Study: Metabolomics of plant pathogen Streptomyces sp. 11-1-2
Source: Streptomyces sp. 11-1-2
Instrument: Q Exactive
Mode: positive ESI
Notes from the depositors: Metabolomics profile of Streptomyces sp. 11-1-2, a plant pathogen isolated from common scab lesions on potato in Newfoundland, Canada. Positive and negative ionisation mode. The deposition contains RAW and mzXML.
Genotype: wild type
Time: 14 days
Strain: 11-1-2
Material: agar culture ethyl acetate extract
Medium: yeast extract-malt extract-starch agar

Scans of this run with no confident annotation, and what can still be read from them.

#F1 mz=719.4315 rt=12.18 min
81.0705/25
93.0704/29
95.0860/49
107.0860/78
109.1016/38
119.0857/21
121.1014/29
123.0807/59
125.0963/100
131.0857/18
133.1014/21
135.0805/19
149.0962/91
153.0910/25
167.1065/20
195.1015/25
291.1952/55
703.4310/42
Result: Small ions: 149.0962 C10H13O+, 135.0805 C9H11O+, 133.1014 C10H13+, 131.0857 C10H11+, 125.0963 C8H13O+, 123.0807 C8H11O+, 121.1014 C9H13+, 119.0857 C9H11+, 109.1016 C8H13+, 107.0860 C8H11+, 95.0860 C7H11+, 93.0704 C7H9+. No formula scored well. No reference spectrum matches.

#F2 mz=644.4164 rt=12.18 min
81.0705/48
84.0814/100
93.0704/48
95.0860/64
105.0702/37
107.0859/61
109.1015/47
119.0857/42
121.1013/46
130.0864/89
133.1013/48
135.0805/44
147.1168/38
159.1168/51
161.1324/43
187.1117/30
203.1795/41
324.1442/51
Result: Composition C37H58NO8+; not identified further. This scan alone may not settle the call. Confidence 0.96.
Fragment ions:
  81.0705 C6H9+
  84.0814 C5H10N+
  93.0704 C7H9+
  95.0860 C7H11+
  105.0702 C8H9+
  107.0859 C8H11+
  109.1015 C8H13+
  119.0857 C9H11+
  121.1013 C9H13+
  130.0864 C6H12NO2+
  133.1013 C10H13+
  135.0805 C9H11O+
  147.1168 C11H15+
  159.1168 C12H15+
  161.1324 C12H17+
  187.1117 C13H15O+
  203.1795 C15H23+
  324.1442 C16H22NO6+

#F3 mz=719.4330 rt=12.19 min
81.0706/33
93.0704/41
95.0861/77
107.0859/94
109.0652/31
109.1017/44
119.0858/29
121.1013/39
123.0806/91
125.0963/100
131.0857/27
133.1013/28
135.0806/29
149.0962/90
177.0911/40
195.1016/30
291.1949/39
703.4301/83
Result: Small ions: 149.0962 C10H13O+, 135.0806 C9H11O+, 133.1013 C10H13+, 131.0857 C10H11+, 125.0963 C8H13O+, 123.0806 C8H11O+, 121.1013 C9H13+, 119.0858 C9H11+, 109.1017 C8H13+, 109.0652 C7H9O+, 107.0859 C8H11+, 95.0861 C7H11+, 93.0704 C7H9+. Ranked ion formulas (unconfirmed): C35H63N2O13+, score 0.26. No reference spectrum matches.

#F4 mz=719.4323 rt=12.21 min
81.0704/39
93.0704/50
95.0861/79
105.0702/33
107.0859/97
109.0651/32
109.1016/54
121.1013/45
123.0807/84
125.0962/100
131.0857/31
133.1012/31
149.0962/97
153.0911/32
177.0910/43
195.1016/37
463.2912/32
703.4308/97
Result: Small ions: 149.0962 C10H13O+, 133.1012 C10H13+, 131.0857 C10H11+, 125.0962 C8H13O+, 123.0807 C8H11O+, 121.1013 C9H13+, 109.1016 C8H13+, 109.0651 C7H9O+, 107.0859 C8H11+, 105.0702 C8H9+, 95.0861 C7H11+, 93.0704 C7H9+, 81.0704 C6H9+. No formula scored well. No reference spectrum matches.

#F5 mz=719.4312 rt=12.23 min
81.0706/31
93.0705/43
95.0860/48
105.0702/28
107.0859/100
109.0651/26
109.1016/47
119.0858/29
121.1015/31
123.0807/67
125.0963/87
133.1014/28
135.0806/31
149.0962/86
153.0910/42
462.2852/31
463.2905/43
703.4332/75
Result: Small ions: 149.0962 C10H13O+, 135.0806 C9H11O+, 133.1014 C10H13+, 125.0963 C8H13O+, 123.0807 C8H11O+, 121.1015 C9H13+, 119.0858 C9H11+, 109.1016 C8H13+, 109.0651 C7H9O+, 107.0859 C8H11+, 105.0702 C8H9+, 95.0860 C7H11+, 93.0705 C7H9+. No formula scored well. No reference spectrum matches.

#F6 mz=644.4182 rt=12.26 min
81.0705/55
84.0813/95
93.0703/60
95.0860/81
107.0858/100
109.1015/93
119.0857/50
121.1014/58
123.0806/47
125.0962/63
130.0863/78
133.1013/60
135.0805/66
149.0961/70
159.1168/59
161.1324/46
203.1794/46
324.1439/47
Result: Ion formula probably C37H58NO8+. This scan alone may not settle the call. Confidence 0.83.
Fragment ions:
  81.0705 C6H9+
  84.0813 C5H10N+
  93.0703 C7H9+
  95.0860 C7H11+
  107.0858 C8H11+
  109.1015 C8H13+
  119.0857 C9H11+
  121.1014 C9H13+
  123.0806 C8H11O+
  125.0962 C8H13O+
  130.0863 C6H12NO2+
  133.1013 C10H13+
  135.0805 C9H11O+
  149.0961 C10H13O+
  159.1168 C12H15+
  161.1324 C12H17+
  203.1794 C15H23+
  324.1439 C16H22NO6+

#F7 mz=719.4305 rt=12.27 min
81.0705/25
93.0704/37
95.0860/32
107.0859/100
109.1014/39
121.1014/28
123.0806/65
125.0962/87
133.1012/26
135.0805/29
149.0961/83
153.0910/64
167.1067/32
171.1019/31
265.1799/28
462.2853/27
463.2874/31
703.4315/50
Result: Small ions: 171.1019 C9H15O3+, 149.0961 C10H13O+, 135.0805 C9H11O+, 133.1012 C10H13+, 125.0962 C8H13O+, 123.0806 C8H11O+, 121.1014 C9H13+, 109.1014 C8H13+, 107.0859 C8H11+, 95.0860 C7H11+, 93.0704 C7H9+, 81.0705 C6H9+. No formula scored well. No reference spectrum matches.

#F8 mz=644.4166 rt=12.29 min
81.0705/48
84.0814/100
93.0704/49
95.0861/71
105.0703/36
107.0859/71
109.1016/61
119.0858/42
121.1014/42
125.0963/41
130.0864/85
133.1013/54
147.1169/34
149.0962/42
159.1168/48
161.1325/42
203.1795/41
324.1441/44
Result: Composition C37H58NO8+; not identified further. This scan alone may not settle the call. Confidence 0.92.
Fragment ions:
  81.0705 C6H9+
  84.0814 C5H10N+
  93.0704 C7H9+
  95.0861 C7H11+
  105.0703 C8H9+
  107.0859 C8H11+
  109.1016 C8H13+
  119.0858 C9H11+
  121.1014 C9H13+
  125.0963 C8H13O+
  130.0864 C6H12NO2+
  133.1013 C10H13+
  147.1169 C11H15+
  149.0962 C10H13O+
  159.1168 C12H15+
  161.1325 C12H17+
  203.1795 C15H23+
  324.1441 C16H22NO6+

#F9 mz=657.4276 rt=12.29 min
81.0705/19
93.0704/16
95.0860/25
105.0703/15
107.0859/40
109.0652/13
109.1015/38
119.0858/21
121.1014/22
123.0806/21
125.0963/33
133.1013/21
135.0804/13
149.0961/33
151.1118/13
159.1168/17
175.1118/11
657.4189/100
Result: Ranked ion formulas (unconfirmed): C39H62O6P+, score 0.54. The first would be C39H61O6P as [M+H]+. If C39H62O6P+: fragments: 175.1118 C12H15O+, 159.1168 C12H15+, 151.1118 C10H15O+, 149.0961 C10H13O+, 135.0804 C9H11O+, 133.1013 C10H13+, 125.0963 C8H13O+, 123.0806 C8H11O+, 121.1014 C9H13+, 119.0858 C9H11+, 109.1015 C8H13+, 109.0652 C7H9O+, 107.0859 C8H11+, 105.0703 C8H9+, 95.0860 C7H11+, 93.0704 C7H9+, 81.0705 C6H9+. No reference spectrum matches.

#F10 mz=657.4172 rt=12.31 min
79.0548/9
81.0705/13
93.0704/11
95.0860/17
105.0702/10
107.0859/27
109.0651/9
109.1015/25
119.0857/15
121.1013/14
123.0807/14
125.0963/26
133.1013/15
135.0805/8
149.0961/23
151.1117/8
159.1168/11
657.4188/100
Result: Small ions: 159.1168 C12H15+, 151.1117 C10H15O+, 149.0961 C10H13O+, 135.0805 C9H11O+, 133.1013 C10H13+, 125.0963 C8H13O+, 123.0807 C8H11O+, 121.1013 C9H13+, 119.0857 C9H11+, 109.1015 C8H13+, 109.0651 C7H9O+, 107.0859 C8H11+, 105.0702 C8H9+, 95.0860 C7H11+, 93.0704 C7H9+, 81.0705 C6H9+. Ranked ion formulas (unconfirmed): C30H61N2O13+, score 0.12. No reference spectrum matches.

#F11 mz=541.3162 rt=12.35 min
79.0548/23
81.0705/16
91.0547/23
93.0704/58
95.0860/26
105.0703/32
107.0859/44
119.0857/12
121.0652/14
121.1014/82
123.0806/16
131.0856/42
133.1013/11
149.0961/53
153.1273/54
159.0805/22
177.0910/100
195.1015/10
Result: Ion formula probably C32H45O7+. Confidence 0.86.
Fragment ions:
  79.0548 C6H7+
  81.0705 C6H9+
  91.0547 C7H7+
  93.0704 C7H9+
  95.0860 C7H11+
  105.0703 C8H9+
  107.0859 C8H11+
  119.0857 C9H11+
  121.0652 C8H9O+
  121.1014 C9H13+
  123.0806 C8H11O+
  131.0856 C10H11+
  133.1013 C10H13+
  149.0961 C10H13O+
  153.1273 C10H17O+
  159.0805 C11H11O+
  177.0910 C11H13O2+
  195.1015 C11H15O3+

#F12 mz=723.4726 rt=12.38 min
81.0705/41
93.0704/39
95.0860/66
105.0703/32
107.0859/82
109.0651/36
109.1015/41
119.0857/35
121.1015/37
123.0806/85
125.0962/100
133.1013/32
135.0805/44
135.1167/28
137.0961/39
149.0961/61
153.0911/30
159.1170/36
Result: Small ions: 159.1170 C12H15+, 149.0961 C10H13O+, 137.0961 C9H13O+, 135.1167 C10H15+, 135.0805 C9H11O+, 133.1013 C10H13+, 125.0962 C8H13O+, 123.0806 C8H11O+, 121.1015 C9H13+, 119.0857 C9H11+, 109.1015 C8H13+, 109.0651 C7H9O+, 107.0859 C8H11+, 105.0703 C8H9+, 95.0860 C7H11+, 93.0704 C7H9+, 81.0705 C6H9+. Ranked ion formulas (unconfirmed): C46H63N2O5+, score 0.21. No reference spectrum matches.

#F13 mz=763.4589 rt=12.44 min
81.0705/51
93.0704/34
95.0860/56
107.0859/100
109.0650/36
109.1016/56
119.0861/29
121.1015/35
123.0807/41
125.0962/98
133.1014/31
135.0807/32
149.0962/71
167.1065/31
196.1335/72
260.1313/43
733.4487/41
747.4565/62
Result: Precursor loses CH2O to 733.4487. Small ions: 149.0962 C10H13O+, 135.0807 C9H11O+, 133.1014 C10H13+, 125.0962 C8H13O+, 123.0807 C8H11O+, 121.1015 C9H13+, 119.0861 C9H11+, 109.1016 C8H13+, 109.0650 C7H9O+, 107.0859 C8H11+, 95.0860 C7H11+, 93.0704 C7H9+. No formula scored well. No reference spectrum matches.

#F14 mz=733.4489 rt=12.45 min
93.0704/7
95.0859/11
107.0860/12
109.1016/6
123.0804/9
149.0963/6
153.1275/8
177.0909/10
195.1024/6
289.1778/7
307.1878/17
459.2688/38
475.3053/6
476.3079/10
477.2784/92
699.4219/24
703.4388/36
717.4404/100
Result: Precursor loses CH2O to 703.4388. Small ions: 153.1275 C10H17O+, 149.0963 C10H13O+, 123.0804 C8H11O+, 109.1016 C8H13+, 107.0860 C8H11+, 95.0859 C7H11+, 93.0704 C7H9+. No formula scored well. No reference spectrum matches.

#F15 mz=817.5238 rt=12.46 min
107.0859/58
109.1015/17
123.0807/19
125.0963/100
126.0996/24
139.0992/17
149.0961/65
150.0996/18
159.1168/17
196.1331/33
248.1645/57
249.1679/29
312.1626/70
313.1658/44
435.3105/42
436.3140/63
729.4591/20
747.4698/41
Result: Small ions: 159.1168 C12H15+, 149.0961 C10H13O+, 125.0963 C8H13O+, 123.0807 C8H11O+, 109.1015 C8H13+, 107.0859 C8H11+. No formula scored well. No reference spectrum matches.
